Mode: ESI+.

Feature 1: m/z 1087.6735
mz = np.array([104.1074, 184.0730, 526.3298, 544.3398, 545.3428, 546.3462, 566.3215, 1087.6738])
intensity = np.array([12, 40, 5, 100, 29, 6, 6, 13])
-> The ion is C56H101N2O14P2+. Some main peaks are unassigned, so the spectrum may be mixed. It comes off at 6.4 min.

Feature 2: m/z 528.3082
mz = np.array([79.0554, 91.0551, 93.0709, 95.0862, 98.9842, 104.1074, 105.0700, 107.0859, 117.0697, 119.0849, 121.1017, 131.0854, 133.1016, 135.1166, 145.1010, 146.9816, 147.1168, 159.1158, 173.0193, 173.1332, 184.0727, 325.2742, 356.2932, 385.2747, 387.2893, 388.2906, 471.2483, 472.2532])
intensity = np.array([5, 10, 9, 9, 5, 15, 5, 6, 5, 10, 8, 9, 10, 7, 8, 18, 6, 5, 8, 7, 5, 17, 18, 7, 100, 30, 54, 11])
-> Precursor loses C2H8NO4P to 387.2893. Probably LPE 22:5, C27H46NO7P, as [M+H]+. It comes off at 6.5 min.

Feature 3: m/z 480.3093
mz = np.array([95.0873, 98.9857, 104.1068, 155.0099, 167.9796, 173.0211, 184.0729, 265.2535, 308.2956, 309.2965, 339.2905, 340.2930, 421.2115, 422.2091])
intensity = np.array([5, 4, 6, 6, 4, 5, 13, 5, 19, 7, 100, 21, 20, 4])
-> Precursor loses C2H8NO4P to 339.2905. Ion formula probably C23H47NO7P+. This scan alone may not settle the call. It comes off at 6.6 min.

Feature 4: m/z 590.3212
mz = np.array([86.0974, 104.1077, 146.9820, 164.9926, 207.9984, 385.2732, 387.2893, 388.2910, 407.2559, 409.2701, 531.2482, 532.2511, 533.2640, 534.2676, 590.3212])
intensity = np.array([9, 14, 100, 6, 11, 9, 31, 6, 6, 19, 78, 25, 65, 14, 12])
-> Precursor loses C3H9N to 531.2482. Tentatively the lipid LPC 22:6 (C30H50NO7P, [M+Na]+). This scan alone may not settle the call. It comes off at 6.4 min.

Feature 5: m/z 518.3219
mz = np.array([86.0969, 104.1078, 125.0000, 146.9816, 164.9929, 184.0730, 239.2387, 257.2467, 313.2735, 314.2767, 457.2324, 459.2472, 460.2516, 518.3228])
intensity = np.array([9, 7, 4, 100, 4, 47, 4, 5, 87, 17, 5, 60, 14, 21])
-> Probably LPC 16:0, C24H50NO7P, as [M+Na]+. It comes off at 6.4 min.

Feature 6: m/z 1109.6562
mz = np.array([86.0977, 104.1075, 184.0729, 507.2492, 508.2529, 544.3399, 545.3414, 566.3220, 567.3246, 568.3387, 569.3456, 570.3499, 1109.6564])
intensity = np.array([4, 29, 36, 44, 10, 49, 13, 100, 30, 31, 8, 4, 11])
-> Ion formula probably C56H100N2NaO14P2+. Some main peaks are unassigned, so the spectrum may be mixed. It comes off at 6.4 min.

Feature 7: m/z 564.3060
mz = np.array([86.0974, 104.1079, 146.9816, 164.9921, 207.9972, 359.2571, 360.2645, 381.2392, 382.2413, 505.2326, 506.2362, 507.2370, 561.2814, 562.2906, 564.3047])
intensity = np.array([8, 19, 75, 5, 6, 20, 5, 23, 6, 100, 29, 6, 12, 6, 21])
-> Precursor loses C3H9N to 505.2326. Probably LPC 20:5, C28H48NO7P, as [M+Na]+. It comes off at 6.1 min.

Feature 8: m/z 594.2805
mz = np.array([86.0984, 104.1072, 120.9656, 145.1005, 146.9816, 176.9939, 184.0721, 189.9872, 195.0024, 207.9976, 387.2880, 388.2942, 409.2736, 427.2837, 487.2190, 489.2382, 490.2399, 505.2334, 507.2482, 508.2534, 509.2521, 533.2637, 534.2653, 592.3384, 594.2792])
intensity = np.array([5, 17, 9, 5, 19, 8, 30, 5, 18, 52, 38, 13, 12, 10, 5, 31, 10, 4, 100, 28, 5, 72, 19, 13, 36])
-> Tentatively the lipid LPS 22:5 (C28H46NO9P, [M+Na]+). This ion alone may not settle the call. It comes off at 6.7 min.

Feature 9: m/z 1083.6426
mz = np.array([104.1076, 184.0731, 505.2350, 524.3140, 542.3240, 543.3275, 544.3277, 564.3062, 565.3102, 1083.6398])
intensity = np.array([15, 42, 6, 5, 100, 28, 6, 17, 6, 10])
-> Ion formula probably C56H97N2O14P2+. Some main peaks are unassigned, so the spectrum may be mixed. It comes off at 6.1 min.

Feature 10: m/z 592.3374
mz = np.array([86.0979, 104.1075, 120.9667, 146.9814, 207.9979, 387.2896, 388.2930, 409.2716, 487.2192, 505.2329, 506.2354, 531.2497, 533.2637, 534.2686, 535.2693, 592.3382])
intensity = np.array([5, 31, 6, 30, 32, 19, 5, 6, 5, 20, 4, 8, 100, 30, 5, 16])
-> Precursor loses C3H9N to 533.2637. Tentatively the lipid LPC 22:5 (C30H52NO7P, [M+Na]+). It comes off at 6.5 min.

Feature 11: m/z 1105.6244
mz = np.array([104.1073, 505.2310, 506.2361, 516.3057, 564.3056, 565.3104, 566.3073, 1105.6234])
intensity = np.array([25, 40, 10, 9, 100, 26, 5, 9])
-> Ion formula probably C56H96N2NaO14P2+. Some main peaks are unassigned, so the spectrum may be mixed. It comes off at 6.1 min.

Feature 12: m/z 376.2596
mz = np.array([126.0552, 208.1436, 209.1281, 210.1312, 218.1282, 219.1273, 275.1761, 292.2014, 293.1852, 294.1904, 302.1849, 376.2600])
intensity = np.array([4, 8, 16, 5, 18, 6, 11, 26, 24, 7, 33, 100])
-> The ion is C21H34N3O3+. It comes off at 6.0 min.

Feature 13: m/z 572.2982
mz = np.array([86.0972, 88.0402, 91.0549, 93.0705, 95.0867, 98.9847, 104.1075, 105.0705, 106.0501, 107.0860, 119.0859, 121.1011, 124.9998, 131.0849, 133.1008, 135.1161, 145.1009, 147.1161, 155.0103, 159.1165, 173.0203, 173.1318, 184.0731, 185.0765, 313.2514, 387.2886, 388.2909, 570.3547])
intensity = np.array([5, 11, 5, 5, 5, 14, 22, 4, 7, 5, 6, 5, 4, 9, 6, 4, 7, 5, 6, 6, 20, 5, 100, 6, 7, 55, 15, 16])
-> Tentatively the lipid LPS 22:5 (C28H46NO9P, [M+H]+). It comes off at 6.6 min.

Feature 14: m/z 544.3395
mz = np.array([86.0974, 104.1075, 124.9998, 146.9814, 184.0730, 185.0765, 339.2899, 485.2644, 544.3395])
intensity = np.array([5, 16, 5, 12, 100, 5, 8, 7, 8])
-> Probably LPC 20:4, C28H50NO7P, as [M+H]+. It comes off at 6.6 min.

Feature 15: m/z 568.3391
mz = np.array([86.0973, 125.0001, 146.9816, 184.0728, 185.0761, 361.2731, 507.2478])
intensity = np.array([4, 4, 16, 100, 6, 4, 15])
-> Probably LPC 22:6, C30H50NO7P, as [M+H]+. It comes off at 6.3 min.

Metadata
Organism: Kyphosus vaigiensis
Instrument: maXis
Preparation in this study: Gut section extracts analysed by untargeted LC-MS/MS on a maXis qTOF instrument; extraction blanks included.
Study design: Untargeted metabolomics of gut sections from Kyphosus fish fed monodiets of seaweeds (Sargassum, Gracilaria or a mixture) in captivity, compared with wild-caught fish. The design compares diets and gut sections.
Sample metadata: treatment: Gracilaria diet; setting: farmed; material: pyloric caeca
Data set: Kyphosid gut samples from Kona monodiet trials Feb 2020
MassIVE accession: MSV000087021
